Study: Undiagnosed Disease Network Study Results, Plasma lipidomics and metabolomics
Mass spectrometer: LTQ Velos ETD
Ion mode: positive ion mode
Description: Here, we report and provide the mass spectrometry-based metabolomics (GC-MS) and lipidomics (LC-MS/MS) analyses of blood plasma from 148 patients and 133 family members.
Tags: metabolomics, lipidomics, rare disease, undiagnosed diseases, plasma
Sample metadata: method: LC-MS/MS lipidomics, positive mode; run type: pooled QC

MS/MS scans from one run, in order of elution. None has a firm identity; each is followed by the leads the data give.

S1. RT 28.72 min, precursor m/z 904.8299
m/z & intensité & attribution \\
887.7233 & 12 &  \\
631.5241 & 6 &  \\
607.5222 & 9 &  \\
605.5115 & 100 & C38H69O5+ \\
603.5190 & 64 &  \\
577.4808 & 5 & C36H65O5+ \\
Annotation?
C57H110NO6+; most likely C57H106O6 as [M+NH4]+. No structure assigned. This scan alone may not settle the call. (p = 0.74)

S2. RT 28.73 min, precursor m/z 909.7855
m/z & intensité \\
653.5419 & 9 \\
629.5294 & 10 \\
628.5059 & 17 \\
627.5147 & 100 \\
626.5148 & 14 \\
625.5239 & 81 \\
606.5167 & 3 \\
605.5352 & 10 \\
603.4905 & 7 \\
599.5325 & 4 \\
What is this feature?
Ion formula C57H106NaO6+; adduct and structure open. This scan alone may not settle the call.

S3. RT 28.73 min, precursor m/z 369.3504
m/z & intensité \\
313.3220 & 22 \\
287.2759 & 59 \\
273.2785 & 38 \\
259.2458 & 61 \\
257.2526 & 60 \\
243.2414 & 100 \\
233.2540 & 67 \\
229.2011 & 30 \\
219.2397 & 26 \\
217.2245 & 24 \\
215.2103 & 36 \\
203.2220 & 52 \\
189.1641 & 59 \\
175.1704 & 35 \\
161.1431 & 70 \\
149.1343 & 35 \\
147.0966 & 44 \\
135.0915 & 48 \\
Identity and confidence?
Ion formula C27H45+; adduct and structure open. This scan alone may not settle the call. Some main peaks are unassigned, so the spectrum may be mixed.

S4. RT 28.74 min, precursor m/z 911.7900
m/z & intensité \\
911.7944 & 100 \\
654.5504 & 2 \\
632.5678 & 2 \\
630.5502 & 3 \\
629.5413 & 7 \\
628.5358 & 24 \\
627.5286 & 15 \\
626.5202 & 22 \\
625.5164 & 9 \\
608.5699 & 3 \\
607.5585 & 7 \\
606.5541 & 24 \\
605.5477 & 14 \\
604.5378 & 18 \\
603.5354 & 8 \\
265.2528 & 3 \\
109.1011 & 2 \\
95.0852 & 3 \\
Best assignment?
Tentative composition C57H106NaO6+. The selected precursor is its M+2 isotope peak.

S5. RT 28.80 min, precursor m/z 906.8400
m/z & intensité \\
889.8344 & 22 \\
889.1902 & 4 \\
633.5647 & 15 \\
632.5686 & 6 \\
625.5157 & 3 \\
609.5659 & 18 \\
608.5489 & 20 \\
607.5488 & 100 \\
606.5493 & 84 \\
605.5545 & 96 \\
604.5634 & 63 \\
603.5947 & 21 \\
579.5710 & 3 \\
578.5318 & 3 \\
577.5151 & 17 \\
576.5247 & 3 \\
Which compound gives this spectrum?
Tentative composition C57H110NO6+. The selected precursor is its M+2 isotope peak.

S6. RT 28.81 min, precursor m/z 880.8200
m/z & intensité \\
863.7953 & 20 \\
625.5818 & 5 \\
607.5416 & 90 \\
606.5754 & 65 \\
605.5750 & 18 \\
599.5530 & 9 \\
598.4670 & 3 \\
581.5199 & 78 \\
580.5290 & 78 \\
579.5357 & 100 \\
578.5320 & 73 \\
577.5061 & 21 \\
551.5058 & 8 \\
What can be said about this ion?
Tentative composition C55H108NO6+. The selected precursor is its M+2 isotope peak.

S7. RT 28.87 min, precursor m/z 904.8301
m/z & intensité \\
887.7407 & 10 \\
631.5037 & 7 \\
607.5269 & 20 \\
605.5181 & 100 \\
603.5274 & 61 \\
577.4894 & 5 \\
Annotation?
Tentative composition C57H110NO6+. This scan alone may not settle the call.

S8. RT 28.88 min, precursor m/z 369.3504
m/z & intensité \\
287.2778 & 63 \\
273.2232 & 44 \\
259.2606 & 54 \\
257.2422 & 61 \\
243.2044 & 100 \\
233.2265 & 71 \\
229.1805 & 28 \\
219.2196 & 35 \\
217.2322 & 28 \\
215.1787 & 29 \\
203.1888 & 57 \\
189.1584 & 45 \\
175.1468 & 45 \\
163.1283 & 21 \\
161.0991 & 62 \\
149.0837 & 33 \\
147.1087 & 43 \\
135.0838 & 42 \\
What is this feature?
Tentative composition C27H45+. This scan alone may not settle the call. Some main peaks are unassigned, so the spectrum may be mixed.

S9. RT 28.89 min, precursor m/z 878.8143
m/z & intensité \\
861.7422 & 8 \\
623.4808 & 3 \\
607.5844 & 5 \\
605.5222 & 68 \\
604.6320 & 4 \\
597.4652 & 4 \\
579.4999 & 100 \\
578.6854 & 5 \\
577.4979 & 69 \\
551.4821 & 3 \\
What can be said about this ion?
Tentative composition C55H108NO6+.

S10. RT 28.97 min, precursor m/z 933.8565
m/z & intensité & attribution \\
677.5496 & 18 &  \\
653.5438 & 17 & C38H73N2O6+ \\
651.5312 & 39 & C38H71N2O6+ \\
636.5941 & 30 & C40H78NO4+ \\
634.5842 & 100 &  \\
633.5828 & 50 & C41H77O4+ \\
631.5590 & 30 & C36H75N2O6+ \\
629.5493 & 60 &  \\
604.5385 & 44 &  \\
603.5382 & 29 &  \\
576.4988 & 25 & C36H66NO4+ \\
575.5023 & 21 & C37H67O4+ \\
265.2512 & 19 &  \\
149.1335 & 18 &  \\
123.1173 & 17 & C9H15+ \\
109.1008 & 40 & C8H13+ \\
97.1005 & 25 & C7H13+ \\
95.0853 & 54 & C7H11+ \\
Identity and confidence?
Tentative composition C58H113N2O6+. This scan alone may not settle the call. (p = 0.74)

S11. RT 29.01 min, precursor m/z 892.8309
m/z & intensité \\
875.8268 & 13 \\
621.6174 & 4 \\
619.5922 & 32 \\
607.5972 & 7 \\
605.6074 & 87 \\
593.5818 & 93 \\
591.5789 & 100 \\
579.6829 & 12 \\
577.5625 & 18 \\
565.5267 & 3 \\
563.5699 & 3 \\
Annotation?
Tentative composition C56H110NO6+. This scan alone may not settle the call.

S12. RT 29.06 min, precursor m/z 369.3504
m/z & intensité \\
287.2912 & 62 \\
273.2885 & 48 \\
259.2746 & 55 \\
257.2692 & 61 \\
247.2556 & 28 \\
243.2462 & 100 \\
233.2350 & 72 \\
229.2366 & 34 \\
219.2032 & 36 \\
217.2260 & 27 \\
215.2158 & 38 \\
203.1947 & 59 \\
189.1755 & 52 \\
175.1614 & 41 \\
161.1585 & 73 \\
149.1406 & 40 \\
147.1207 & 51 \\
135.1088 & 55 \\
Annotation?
Tentative composition C27H45+. This scan alone may not settle the call. Some main peaks are unassigned, so the spectrum may be mixed.

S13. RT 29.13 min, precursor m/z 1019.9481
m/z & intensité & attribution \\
1019.9504 & 100 & precursor \\
743.6757 & 6 &  \\
737.6925 & 14 & C54H89+ \\
697.6651 & 6 & C51H85+ \\
689.6216 & 11 & C48H81O2+ \\
369.3511 & 39 & C27H45+ \\
259.2403 & 5 &  \\
175.1476 & 8 & C13H19+ \\
163.1479 & 6 & C12H19+ \\
161.1325 & 15 & C12H17+ \\
149.1323 & 11 & C11H17+ \\
147.1166 & 15 & C11H15+ \\
135.1168 & 13 & C10H15+ \\
121.1008 & 8 & C9H13+ \\
111.1163 & 6 & C8H15+ \\
109.1009 & 11 & C8H13+ \\
107.0854 & 7 & C8H11+ \\
95.0850 & 11 & C7H11+ \\
What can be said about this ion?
C72H123O2+; most likely C72H122O2 as [M+H]+. No structure assigned. This scan alone may not settle the call. (p = 0.71).
Candidates for C72H122O2 [M+H]+, with the chance of each: CC(C)CCCC(C)C1CCC2C3CC=C4CC(CCCCCCCCC=CCCCCCCCC(=O)OC5CCC6(C)C(=CCC7C6CCC6(C)C(C(C)CCCC(C)C)CCC76)C5)CCC4(C)C3CCC12C: 25%; other: 75%

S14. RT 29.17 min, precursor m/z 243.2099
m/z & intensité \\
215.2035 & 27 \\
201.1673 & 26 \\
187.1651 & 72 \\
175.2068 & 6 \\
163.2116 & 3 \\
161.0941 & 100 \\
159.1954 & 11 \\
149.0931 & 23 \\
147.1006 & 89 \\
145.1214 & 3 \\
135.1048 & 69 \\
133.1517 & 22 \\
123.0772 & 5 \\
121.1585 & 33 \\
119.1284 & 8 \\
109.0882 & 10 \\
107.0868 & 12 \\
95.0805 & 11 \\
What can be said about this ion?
Ion formula C18H27+; adduct and structure open. This scan alone may not settle the call. Some main peaks are unassigned, so the spectrum may be mixed.

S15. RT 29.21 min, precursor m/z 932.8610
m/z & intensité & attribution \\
915.8474 & 23 &  \\
661.6880 & 3 &  \\
659.6320 & 34 & C44H83O3+ \\
633.6176 & 100 & C42H81O3+ \\
631.6326 & 42 &  \\
605.5826 & 45 &  \\
603.6051 & 29 & C41H79O2+ \\
577.5571 & 31 & C38H73O3+ \\
549.5325 & 4 &  \\
Which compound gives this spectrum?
Tentative composition C59H114NO6+. (p = 0.66)

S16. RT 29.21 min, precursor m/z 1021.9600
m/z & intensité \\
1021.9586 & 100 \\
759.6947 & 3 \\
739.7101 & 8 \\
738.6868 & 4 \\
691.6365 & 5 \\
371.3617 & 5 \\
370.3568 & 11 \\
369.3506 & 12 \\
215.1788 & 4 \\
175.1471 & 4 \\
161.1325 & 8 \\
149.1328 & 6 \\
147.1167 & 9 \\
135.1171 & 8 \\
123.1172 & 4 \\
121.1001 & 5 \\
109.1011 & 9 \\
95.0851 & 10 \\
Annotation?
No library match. Formula: undetermined. Small ions: 161.1325 C12H17+, 149.1328 C11H17+, 147.1167 C11H15+, 135.1171 C10H15+, 123.1172 C9H15+, 109.1011 C8H13+, 95.0851 C7H11+.

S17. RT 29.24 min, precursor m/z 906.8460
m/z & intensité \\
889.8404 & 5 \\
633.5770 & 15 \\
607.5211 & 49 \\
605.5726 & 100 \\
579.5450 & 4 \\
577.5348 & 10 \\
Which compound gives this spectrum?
Tentative composition C57H112NO6+. (p = 0.80)

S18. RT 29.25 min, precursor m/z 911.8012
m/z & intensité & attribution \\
655.5777 & 15 &  \\
630.5085 & 6 &  \\
629.5212 & 42 &  \\
628.4939 & 15 &  \\
627.5571 & 100 & C38H75O6+ \\
607.5812 & 5 &  \\
605.5443 & 9 &  \\
601.5230 & 3 &  \\
599.5073 & 10 &  \\
Which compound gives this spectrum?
C57H108NaO6+; most likely C57H108O6 as [M+Na]+. No structure assigned. This scan alone may not settle the call. (p = 0.81)

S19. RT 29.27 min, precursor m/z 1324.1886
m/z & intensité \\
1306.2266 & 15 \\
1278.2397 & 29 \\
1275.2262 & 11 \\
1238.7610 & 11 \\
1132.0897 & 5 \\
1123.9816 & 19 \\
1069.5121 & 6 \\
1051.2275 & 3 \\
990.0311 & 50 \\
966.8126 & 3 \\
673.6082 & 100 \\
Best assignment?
Tentative composition C90H156NaO4+. This ion alone may not settle the call.

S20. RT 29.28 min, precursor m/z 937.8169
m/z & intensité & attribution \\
683.6237 & 3 &  \\
682.6452 & 5 &  \\
681.6285 & 21 &  \\
657.6284 & 4 &  \\
656.6224 & 22 &  \\
655.6356 & 100 &  \\
654.6287 & 8 &  \\
653.6296 & 34 &  \\
633.6581 & 11 &  \\
628.5992 & 6 &  \\
627.5863 & 28 &  \\
626.5868 & 10 &  \\
625.5767 & 54 & C39H77O5+ \\
603.6014 & 4 &  \\
599.5701 & 12 &  \\
597.5242 & 6 & C40H69O3+ \\
Identity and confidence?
C59H110NaO6+; most likely C59H110O6 as [M+Na]+. No structure assigned. This scan alone may not settle the call. (p = 0.87)

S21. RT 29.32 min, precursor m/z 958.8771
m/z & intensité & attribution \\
941.9157 & 62 &  \\
923.9562 & 7 &  \\
687.6309 & 4 &  \\
685.6505 & 13 & C46H85O3+ \\
661.6503 & 80 & C44H85O3+ \\
659.6346 & 87 & C44H83O3+ \\
657.6167 & 9 & C44H81O3+ \\
603.5517 & 13 &  \\
601.5409 & 100 & C36H73O6+ \\
575.5553 & 9 &  \\
What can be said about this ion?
Tentative composition C61H116NO6+.

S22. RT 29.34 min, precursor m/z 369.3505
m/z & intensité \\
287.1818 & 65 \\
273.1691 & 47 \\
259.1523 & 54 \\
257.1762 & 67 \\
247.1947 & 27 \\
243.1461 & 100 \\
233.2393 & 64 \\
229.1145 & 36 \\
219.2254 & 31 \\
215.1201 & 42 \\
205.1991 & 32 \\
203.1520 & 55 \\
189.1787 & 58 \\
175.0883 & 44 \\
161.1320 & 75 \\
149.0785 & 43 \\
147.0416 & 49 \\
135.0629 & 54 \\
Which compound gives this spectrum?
Ion formula C27H45+; adduct and structure open. This scan alone may not settle the call. Some main peaks are unassigned, so the spectrum may be mixed.

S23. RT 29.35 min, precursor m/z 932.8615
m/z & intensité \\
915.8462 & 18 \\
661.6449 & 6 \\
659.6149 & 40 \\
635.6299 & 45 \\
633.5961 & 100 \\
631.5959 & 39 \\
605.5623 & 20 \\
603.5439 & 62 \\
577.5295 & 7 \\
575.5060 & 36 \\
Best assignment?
Ion formula C59H114NO6+; adduct and structure open. This scan alone may not settle the call.

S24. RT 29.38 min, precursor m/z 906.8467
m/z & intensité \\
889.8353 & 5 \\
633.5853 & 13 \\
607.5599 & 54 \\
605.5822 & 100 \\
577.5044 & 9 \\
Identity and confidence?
Tentative composition C57H112NO6+. This scan alone may not settle the call.

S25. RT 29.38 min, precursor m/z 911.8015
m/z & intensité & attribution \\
911.8029 & 100 & precursor \\
655.5634 & 2 & C41H76NaO4+ \\
633.5827 & 2 & C41H77O4+ \\
629.5475 & 7 &  \\
628.5383 & 1 &  \\
627.5321 & 16 & C39H72NaO4+ \\
607.5657 & 8 & C39H75O4+ \\
606.5524 & 1 &  \\
605.5499 & 15 &  \\
599.5022 & 2 & C37H68NaO4+ \\
577.5178 & 1 &  \\
267.2688 & 1 & C18H35O+ \\
265.2530 & 1 & C18H33O+ \\
111.1164 & 1 &  \\
109.1009 & 1 & C8H13+ \\
97.1009 & 1 &  \\
95.0853 & 1 & C7H11+ \\
Best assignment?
C57H108NaO6+; most likely C57H108O6 as [M+Na]+. No structure assigned. (p = 0.87)
